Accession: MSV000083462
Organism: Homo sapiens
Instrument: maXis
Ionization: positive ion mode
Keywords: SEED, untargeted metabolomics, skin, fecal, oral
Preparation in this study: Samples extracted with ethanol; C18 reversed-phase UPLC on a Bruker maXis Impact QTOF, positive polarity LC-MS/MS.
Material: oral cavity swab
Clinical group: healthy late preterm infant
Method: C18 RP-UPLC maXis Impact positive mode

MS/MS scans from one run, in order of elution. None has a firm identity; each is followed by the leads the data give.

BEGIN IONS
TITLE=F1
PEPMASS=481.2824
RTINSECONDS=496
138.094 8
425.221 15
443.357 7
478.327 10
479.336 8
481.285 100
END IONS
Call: Tentative composition C32H37N2O2+. This scan alone may not settle the call.

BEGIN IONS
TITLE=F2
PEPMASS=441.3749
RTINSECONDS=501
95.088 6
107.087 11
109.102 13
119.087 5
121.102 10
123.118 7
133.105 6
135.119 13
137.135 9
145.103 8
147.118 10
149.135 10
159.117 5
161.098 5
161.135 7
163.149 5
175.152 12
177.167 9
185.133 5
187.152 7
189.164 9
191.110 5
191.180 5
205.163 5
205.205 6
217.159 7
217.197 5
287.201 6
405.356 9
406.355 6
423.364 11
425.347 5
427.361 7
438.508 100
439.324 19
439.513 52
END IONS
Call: Losses from the precursor: H2O to 423.364. By mass alone: 121.102 C9H13+.

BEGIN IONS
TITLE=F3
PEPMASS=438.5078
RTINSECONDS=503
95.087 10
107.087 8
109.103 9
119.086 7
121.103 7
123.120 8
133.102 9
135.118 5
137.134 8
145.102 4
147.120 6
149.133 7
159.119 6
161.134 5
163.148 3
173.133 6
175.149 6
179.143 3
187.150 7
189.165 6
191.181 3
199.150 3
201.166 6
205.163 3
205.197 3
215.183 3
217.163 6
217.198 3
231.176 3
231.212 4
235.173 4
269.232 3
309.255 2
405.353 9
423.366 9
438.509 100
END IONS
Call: By mass alone: 163.148 C12H19+, 149.133 C11H17+, 145.102 C11H13+, 119.086 C9H11+.

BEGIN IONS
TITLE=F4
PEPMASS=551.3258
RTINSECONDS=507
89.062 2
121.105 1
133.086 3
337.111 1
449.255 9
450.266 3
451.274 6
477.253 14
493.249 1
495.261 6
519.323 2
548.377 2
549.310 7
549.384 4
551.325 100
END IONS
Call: C33H44FN2O4+; most likely C33H43FN2O4 as [M+H]+. No structure assigned. This scan alone may not settle the call.
Possible structures for C33H43FN2O4 [M+H]+ (probability): 0.27 Cc1nc2c(cc(C3CCC(C)(C)CC3)n2C)c(-c2cc(F)c3c(c2C)CCCO3)c1C(OC(C)(C)C)C(=O)O; 0.73 none of these
Peaks: 337.111 C20H16FNO3+•; 477.253 C29H34FN2O3+; 493.249 C29H34FN2O4+; 495.261 C29H36FN2O4+; 519.323 C32H43N2O4+; 551.325 C33H44FN2O4+ (precursor)

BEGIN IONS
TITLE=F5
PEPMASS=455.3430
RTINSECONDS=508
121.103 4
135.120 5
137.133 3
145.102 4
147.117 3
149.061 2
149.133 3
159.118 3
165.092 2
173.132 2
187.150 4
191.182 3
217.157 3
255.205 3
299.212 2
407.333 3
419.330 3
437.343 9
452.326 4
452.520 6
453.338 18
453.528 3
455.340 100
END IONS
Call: By mass alone: 173.132 C13H17+, 149.133 C11H17+, 147.117 C11H15+, 137.133 C10H17+.

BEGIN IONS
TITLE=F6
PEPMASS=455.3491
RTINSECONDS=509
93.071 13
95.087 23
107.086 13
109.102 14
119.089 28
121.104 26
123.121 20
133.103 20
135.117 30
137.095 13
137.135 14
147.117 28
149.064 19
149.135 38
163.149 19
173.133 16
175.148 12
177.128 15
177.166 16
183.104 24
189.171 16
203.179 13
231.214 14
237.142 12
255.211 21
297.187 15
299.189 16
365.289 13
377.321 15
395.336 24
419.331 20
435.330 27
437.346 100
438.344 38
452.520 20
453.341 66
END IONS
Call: By mass alone: 147.117 C11H15+, 135.117 C10H15+, 107.086 C8H11+.

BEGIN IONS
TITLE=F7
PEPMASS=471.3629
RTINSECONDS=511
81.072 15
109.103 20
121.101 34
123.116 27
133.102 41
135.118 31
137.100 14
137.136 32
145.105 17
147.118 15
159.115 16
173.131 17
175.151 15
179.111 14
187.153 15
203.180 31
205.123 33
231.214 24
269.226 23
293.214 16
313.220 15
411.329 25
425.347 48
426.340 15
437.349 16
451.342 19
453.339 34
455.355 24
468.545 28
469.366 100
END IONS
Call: Losses from the precursor: CH3NO to 426.340. By mass alone: 173.131 C13H17+, 123.116 C9H15+, 121.101 C9H13+.

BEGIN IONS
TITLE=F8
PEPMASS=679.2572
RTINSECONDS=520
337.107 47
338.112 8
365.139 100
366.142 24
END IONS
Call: Candidate ion formulas, none certain: C33H43O15+ (score 0.47, explains 83%).

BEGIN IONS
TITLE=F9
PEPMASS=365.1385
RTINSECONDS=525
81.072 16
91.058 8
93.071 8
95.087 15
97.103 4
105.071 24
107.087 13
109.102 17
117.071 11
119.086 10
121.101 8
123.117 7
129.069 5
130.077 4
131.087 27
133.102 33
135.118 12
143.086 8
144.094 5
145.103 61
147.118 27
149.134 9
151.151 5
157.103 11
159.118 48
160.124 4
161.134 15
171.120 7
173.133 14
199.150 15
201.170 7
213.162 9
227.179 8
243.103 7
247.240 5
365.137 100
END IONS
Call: By mass alone: 173.133 C13H17+, 123.117 C9H15+, 121.101 C9H13+, 119.086 C9H11+, 109.102 C8H13+.

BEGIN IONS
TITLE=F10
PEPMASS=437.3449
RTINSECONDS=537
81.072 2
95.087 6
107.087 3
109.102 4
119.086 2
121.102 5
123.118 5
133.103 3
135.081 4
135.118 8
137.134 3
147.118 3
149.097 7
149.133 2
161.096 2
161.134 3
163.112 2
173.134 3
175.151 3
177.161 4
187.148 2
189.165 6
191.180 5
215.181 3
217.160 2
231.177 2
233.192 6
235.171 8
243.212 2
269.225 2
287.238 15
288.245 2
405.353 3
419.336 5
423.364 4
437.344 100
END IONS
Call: Losses from the precursor: H2O to 419.336. By mass alone: 163.112 C11H15O+, 149.133 C11H17+, 149.097 C10H13O+, 135.081 C9H11O+.

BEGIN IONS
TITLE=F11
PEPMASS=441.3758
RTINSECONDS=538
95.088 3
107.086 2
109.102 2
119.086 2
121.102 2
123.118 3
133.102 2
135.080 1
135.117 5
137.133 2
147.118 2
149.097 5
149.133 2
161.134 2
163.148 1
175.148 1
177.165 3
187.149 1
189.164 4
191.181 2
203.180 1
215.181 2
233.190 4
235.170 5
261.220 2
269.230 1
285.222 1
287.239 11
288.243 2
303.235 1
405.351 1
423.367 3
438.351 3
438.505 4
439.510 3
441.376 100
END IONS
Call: Losses from the precursor: H2O to 423.367. By mass alone: 163.148 C12H19+, 149.097 C10H13O+, 137.133 C10H17+, 135.117 C10H15+, 119.086 C9H11+, 109.102 C8H13+, 107.086 C8H11+.

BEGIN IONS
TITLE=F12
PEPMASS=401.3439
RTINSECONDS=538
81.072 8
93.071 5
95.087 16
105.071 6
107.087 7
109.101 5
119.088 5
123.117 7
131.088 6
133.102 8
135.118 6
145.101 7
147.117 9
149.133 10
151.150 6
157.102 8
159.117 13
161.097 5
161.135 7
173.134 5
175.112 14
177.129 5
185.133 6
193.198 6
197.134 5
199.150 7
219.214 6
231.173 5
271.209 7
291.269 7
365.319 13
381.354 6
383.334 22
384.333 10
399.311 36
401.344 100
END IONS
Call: Losses from the precursor: H2O to 383.334. By mass alone: 159.117 C12H15+, 147.117 C11H15+, 145.101 C11H13+, 133.102 C10H13+, 123.117 C9H15+, 109.101 C8H13+, 105.071 C8H9+.

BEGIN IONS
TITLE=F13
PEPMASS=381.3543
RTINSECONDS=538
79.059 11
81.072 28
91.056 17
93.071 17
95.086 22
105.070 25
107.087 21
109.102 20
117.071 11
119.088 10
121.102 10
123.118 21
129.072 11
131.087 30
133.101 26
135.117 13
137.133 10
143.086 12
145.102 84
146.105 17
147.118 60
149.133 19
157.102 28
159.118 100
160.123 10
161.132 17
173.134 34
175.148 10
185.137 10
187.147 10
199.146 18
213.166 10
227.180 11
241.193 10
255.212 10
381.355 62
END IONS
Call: By mass alone: 161.132 C12H17+, 145.102 C11H13+, 143.086 C11H11+, 137.133 C10H17+, 135.117 C10H15+, 133.101 C10H13+, 105.070 C8H9+.

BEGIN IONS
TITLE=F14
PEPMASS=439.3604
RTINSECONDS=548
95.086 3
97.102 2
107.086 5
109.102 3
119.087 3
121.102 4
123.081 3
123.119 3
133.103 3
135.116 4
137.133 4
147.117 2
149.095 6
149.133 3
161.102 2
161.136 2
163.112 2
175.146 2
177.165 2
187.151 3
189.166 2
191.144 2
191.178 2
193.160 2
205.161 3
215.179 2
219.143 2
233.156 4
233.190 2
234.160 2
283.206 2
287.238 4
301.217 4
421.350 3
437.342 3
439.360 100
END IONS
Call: Losses from the precursor: H2O to 421.350. By mass alone: 163.112 C11H15O+, 147.117 C11H15+, 137.133 C10H17+, 135.116 C10H15+, 109.102 C8H13+, 95.086 C7H11+.

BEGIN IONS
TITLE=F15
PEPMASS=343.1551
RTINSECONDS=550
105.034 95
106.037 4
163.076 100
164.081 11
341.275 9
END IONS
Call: Tentative composition C20H23O5+. This scan alone may not settle the call.
